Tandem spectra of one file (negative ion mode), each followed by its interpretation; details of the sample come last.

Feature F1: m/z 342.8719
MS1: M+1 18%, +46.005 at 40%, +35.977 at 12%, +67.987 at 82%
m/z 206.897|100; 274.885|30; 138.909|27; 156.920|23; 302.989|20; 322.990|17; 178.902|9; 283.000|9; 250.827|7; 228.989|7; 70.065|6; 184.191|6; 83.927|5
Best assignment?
Reads as inorganic or metal-containing ion. Retention time: 449 s. Energy setting: 40.

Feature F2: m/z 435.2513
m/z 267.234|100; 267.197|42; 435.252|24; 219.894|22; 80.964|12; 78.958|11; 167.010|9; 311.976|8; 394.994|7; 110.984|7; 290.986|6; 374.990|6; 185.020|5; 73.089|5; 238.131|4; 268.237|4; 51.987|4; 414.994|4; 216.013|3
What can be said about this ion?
Likely the lipid LPA 18:1 (C21H41O7P, [M-H]-). The spectrum may be mixed. Retention time: 451 s. Energy setting: 40.
Peak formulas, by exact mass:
78.958: O3P-
110.984: CH4O4P-
167.010: C4H8O5P-
185.020: C4H10O6P-
267.197: C16H27O3- (C5H13O4P lost)
267.234: C17H31O2- (C4H9O5P lost)
435.252: C21H40O7P- precursor

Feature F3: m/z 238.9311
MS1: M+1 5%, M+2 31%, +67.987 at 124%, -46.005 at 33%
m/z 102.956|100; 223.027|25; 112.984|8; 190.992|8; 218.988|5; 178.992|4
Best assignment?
Probably not a sample metabolite as such: salt cluster ion, C3H3O6ClNa3-. Retention time: 449 s. Energy setting: 40.

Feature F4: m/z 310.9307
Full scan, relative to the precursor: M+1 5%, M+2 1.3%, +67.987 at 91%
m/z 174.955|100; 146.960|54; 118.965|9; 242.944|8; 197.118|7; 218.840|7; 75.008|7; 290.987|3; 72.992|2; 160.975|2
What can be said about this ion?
Reads as inorganic or metal-containing ion. Retention time: 450 s. Energy setting: 40.

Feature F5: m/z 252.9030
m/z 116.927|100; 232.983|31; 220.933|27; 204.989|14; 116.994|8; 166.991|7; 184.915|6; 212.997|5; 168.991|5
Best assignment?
Reads as inorganic or metal-containing ion. The spectrum may be mixed. Retention time: 452 s. Energy setting: 40.

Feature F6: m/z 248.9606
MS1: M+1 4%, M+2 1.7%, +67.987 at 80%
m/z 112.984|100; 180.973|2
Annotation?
Probably not a sample metabolite as such: salt cluster ion, C4O4F6Na-. Retention time: 453 s. Energy setting: 40.

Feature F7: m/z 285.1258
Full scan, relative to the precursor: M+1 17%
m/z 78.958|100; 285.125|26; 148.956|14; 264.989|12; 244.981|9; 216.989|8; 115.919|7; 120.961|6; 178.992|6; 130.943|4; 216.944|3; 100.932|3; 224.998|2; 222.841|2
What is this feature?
Ranked ion formulas (unconfirmed): C14H22O4P- 0.16. Retention time: 449 s. Energy setting: 40.

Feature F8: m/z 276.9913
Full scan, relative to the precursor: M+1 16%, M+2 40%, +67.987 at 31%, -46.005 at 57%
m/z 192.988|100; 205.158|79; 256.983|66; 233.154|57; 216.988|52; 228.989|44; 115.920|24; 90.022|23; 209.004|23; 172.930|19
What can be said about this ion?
Losses from the precursor: HF to 256.983, CH4S to 228.989. Retention time: 453 s. Energy setting: 40.

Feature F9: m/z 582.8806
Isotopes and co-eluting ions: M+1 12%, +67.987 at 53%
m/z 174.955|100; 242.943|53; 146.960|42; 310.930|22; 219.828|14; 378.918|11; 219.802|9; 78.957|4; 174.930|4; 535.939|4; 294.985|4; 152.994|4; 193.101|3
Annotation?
Reads as inorganic or metal-containing ion. Retention time: 450 s. Energy setting: 40.

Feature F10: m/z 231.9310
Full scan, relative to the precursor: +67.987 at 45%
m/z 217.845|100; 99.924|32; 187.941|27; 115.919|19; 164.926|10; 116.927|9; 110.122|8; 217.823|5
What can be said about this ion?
Reads as inorganic or metal-containing ion. Retention time: 452 s. Energy setting: 40.

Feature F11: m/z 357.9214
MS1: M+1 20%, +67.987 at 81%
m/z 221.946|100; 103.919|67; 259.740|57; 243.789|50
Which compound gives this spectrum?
Reads as inorganic or metal-containing ion. Retention time: 448 s. Energy setting: 40.

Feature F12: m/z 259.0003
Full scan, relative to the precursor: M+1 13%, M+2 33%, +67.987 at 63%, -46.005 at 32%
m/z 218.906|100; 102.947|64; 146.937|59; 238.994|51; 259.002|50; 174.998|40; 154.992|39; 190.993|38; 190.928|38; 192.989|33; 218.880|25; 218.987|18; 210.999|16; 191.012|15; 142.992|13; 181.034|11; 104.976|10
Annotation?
Probably not a sample metabolite as such: copper adduct ion, CuC6H11N3O3Na-. Retention time: 450 s. Energy setting: 40.

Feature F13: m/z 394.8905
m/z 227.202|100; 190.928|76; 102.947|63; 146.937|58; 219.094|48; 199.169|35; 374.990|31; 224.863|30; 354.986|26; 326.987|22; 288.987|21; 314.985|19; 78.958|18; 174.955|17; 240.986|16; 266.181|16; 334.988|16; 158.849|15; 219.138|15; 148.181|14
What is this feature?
Reads as inorganic or metal-containing ion. This scan alone may not settle the call. The spectrum may be mixed. Retention time: 450 s. Energy setting: 40.

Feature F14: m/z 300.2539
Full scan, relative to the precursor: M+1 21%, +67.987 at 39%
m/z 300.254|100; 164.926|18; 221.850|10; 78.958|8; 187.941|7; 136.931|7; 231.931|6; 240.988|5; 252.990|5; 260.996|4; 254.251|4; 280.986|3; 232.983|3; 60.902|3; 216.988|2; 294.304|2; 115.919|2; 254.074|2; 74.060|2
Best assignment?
Tentative composition C17H34NO3-. This scan alone may not settle the call. Retention time: 449 s. Energy setting: 40.

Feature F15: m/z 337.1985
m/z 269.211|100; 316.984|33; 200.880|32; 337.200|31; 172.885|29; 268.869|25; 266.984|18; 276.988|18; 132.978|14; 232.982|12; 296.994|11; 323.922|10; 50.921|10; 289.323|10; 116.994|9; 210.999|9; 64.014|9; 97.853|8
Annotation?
Composition C17H30NaO5-; not identified further. Another ion of the same compound would help confirm this. Much of the strong signal is not assigned to this ion. The spectrum may be mixed. Retention time: 449 s. Energy setting: 40.

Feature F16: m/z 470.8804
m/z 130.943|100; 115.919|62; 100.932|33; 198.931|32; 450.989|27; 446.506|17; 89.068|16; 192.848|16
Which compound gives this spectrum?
Reads as inorganic or metal-containing ion. The spectrum may be mixed. Retention time: 451 s. Energy setting: 40.

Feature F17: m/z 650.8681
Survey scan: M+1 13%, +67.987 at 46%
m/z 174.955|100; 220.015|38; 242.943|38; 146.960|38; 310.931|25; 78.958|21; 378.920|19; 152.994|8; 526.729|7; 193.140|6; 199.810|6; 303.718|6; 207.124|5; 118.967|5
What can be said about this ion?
Reads as inorganic or metal-containing ion. Retention time: 449 s. Energy setting: 40.

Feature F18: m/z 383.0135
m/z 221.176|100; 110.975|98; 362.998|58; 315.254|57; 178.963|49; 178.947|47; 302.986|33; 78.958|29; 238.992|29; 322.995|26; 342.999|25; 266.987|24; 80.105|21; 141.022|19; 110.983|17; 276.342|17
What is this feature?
Reads as inorganic or metal-containing ion. This scan alone may not settle the call. The spectrum may be mixed. Retention time: 450 s. Energy setting: 40.

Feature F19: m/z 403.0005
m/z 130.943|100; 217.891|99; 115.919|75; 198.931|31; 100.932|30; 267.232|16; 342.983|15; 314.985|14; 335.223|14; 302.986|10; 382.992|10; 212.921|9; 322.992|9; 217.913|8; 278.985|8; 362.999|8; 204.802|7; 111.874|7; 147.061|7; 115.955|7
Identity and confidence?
Reads as inorganic or metal-containing ion. The spectrum may be mixed. Retention time: 448 s. Energy setting: 40.

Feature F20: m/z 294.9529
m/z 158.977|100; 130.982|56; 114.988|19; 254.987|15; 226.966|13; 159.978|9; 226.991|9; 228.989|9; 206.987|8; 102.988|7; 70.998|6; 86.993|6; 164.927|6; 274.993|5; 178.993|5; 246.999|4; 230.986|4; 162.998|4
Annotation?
Reads as inorganic or metal-containing ion. The spectrum may be mixed. Retention time: 452 s. Energy setting: 40.

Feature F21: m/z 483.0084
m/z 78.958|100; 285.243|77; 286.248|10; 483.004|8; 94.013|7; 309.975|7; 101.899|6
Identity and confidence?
Reads as inorganic or metal-containing ion. The spectrum may be mixed. Retention time: 451 s. Energy setting: 40.

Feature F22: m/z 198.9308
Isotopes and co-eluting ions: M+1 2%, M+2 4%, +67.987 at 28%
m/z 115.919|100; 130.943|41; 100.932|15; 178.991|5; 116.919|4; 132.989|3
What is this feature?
Reads as inorganic or metal-containing ion. Retention time: 449 s. Energy setting: 40.

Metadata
Species: Edwardsiella tarda
Instrument: Agilent 6470A
Time: 5 h
Medium: M9 minimal medium
Material: Bacterial cells
Treatment: exogenous L-arginine
Strain: ATCC 15947
Sample metadata: sample source: Wild-type
Project: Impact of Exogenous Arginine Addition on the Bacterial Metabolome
